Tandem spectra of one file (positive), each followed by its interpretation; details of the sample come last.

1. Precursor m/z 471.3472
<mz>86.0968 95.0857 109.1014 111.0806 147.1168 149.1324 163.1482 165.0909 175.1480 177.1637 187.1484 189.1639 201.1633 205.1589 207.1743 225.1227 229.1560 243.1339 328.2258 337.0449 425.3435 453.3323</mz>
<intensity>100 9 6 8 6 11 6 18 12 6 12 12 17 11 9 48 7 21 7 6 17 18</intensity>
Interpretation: Low-mass fragments fit 163.1482 C12H19+, 149.1324 C11H17+, 147.1168 C11H15+, 111.0806 C7H11O+, 109.1014 C8H13+, 95.0857 C7H11+, 86.0968 C5H12N+. Retention 305 s.

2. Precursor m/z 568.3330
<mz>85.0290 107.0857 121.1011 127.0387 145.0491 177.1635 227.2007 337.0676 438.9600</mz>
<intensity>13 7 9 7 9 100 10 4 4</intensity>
<ion>"C4H5O2+" "C8H11+" "C9H13+" "C6H7O3+" "" "C13H21+" "C14H27O2+" "" ""</ion>
Interpretation: Best ion formula, uncertain: C26H50NO12+. (p = 0.83). Retention 307 s.

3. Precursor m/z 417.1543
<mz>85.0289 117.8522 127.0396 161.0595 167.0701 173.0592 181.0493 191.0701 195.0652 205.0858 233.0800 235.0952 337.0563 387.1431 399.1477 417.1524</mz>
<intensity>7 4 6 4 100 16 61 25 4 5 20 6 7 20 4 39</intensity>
<ion>"C4H5O2+" "" "C6H7O3+" "C10H9O2+" "C9H11O3+" "C11H9O2+" "C9H9O4+" "C11H11O3+" "C10H11O4+" "C12H13O3+" "C13H13O4+" "C13H15O4+" "" "C21H23O7+ (loss of CH2O)" "" "C22H25O8+ precursor"</ion>
Interpretation: [M+H-H2O]+ of C22H26O9; best candidate, uncertain: Ciwujiatone, COc1cc(C(=O)C2COC(c3cc(OC)c(O)c(OC)c3)C2CO)cc(OC)c1O. Class: Furanoid lignans. (p = 0.58). Retention 308 s.
Candidates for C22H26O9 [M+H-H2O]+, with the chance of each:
  Ciwujiatone, COc1cc(C(=O)C2COC(c3cc(OC)c(O)c(OC)c3)C2CO)cc(OC)c1O 58%
  COc1cc(C2OCC3C2COC3(O)c2cc(OC)c(O)c(OC)c2)cc(OC)c1O (in silico) 3%
  none of these 39%

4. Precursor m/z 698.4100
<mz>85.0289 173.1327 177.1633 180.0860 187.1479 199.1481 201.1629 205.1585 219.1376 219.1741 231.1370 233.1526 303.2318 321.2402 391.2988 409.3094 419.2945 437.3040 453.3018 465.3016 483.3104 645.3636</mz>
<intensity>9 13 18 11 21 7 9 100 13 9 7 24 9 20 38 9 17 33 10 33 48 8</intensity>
<ion>"C4H5O2+" "C13H17+" "C13H21+" "C6H14NO5+" "C14H19+" "C15H19+" "C15H21+" "C14H21O+" "C14H19O2+" "C15H23O+" "C15H19O2+" "C15H21O2+" "C20H31O2+" "" "" "C28H41O2+" "" "" "" "" "" "C36H53O10+ (loss of 2 H2O + NH3)"</ion>
Interpretation: Tentatively CC1(C)CCC2(C(=O)OC3OC(CO)C(O)C(O)C3O)CCC3(C)C(=CCC4C5(C)CC(O)C(O)C(C)(OC=O)C5CCC43C)C2C1O or a related isomer (C36H56O12, [M+NH4]+). (p = 0.51). Retention 311 s.

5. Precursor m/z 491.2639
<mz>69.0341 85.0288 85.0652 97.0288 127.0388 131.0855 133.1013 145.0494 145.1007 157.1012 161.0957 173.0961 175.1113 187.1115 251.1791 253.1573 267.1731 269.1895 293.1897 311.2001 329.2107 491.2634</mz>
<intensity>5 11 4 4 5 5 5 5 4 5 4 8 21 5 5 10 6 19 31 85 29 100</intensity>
<ion>"C4H5O+" "C4H5O2+" "C5H9O+" "C5H5O2+" "C6H7O3+" "C10H11+" "C10H13+" "" "C11H13+" "C12H13+" "C11H13O+" "C12H13O+" "C12H15O+" "C13H15O+" "C19H23+" "C18H21O+" "C19H23O+" "C19H25O+" "C21H25O+" "C21H27O2+" "C21H29O3+" "C27H39O8+ precursor"</ion>
Interpretation: Likely formula C27H38O8 ([M+H]+, ion C27H39O8+). (p = 0.82). Retention 312 s.

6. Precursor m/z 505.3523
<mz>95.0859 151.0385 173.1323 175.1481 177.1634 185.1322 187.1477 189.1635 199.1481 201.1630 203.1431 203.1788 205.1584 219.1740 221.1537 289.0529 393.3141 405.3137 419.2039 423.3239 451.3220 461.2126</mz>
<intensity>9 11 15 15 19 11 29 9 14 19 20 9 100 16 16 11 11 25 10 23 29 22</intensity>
<ion>"C7H11+" "C8H7O3+" "C13H17+" "C13H19+" "C13H21+" "C14H17+" "C14H19+" "C14H21+" "C15H19+" "C15H21+" "C14H19O+" "C15H23+" "C14H21O+" "C15H23O+" "C14H21O2+" "" "C28H41O+" "C29H41O+" "" "C29H43O2+ (loss of CH6O4)" "C30H43O3+ (loss of 3 H2O)" ""</ion>
Interpretation: Tentatively Arjungenin, CC1(C)CCC2(C(=O)O)CCC3(C)C(=CCC4C5(C)CC(O)C(O)C(C)(CO)C5CCC43C)C2C1O or a related isomer (C30H48O6, [M+H]+). (p = 0.57). Retention 314 s.
Candidates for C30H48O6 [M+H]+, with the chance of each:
  Myrianthic acid, CC1CCC2(C(=O)O)CCC3(C)C(=CCC4C5(C)CC(O)C(O)C(C)(CO)C5CCC43C)C2C1(C)O 15%
  Arjungenin, CC1(C)CCC2(C(=O)O)CCC3(C)C(=CCC4C5(C)CC(O)C(O)C(C)(CO)C5CCC43C)C2C1O 10%
  1,2,3,19-Tetrahydroxyurs-12-en-28-oic acid, CC1CCC2(C(=O)O)CCC3(C)C(=CCC4C5(C)C(O)C(O)C(O)C(C)(C)C5CCC43C)C2C1(C)O 4%
  none of these 71%

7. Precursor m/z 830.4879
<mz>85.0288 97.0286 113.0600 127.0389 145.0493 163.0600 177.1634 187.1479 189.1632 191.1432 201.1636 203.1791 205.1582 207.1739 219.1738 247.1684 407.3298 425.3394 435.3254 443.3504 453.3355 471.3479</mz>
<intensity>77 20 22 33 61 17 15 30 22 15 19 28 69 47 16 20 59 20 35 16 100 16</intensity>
<ion>"C4H5O2+" "C5H5O2+" "C6H9O2+" "C6H7O3+" "" "C6H11O5+" "C13H21+" "C14H19+" "C14H21+" "C13H19O+" "C15H21+" "C15H23+" "C14H21O+" "C14H23O+" "C15H23O+" "C16H23O2+" "C29H43O+" "C29H45O2+" "C30H43O2+" "C29H47O3+" "C30H45O3+" "C30H47O4+"</ion>
Interpretation: Tentatively CC1(C)CCC2(C(=O)OC3OC(CO)C(O)C(O)C3OC3OC(CO)C(O)C(O)C3O)CCC3(C)C(=CCC4C5(C)CC(O)C(O)C(C)(C)C5CCC43C)C2C1O or a related isomer (C42H68O15, [M+NH4]+). (p = 0.52). Retention 318 s.
Candidates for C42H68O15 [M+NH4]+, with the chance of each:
  CC1(C)CCC2(C(=O)OC3OC(CO)C(O)C(O)C3OC3OC(CO)C(O)C(O)C3O)CCC3(C)C(=CCC4C5(C)CC(O)C(O)C(C)(C)C5CCC43C)C2C1O 33%
  CC1(C)CCC2(C(=O)OC3OC(COC4OC(CO)C(O)C(O)C4O)C(O)C(O)C3O)CCC3(C)C(=CCC4C5(C)CC(O)C(O)C(C)(C)C5CCC43C)C2C1O 3%
  none of these 64%

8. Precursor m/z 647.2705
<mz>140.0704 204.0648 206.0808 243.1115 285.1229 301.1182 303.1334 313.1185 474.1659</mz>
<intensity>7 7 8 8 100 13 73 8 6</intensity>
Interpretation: Ion formula C33H43O13+; adduct and structure open. This scan alone may not settle the call. Some main peaks are unassigned, so the spectrum may be mixed. Retention 321 s.

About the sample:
Organism or sample type: Pachypodium succulentum
Acquired on: Orbitrap Fusion
Material: stem
Setting: botanical garden, adult live plants
Title: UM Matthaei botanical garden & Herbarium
Keywords: Plant peptides
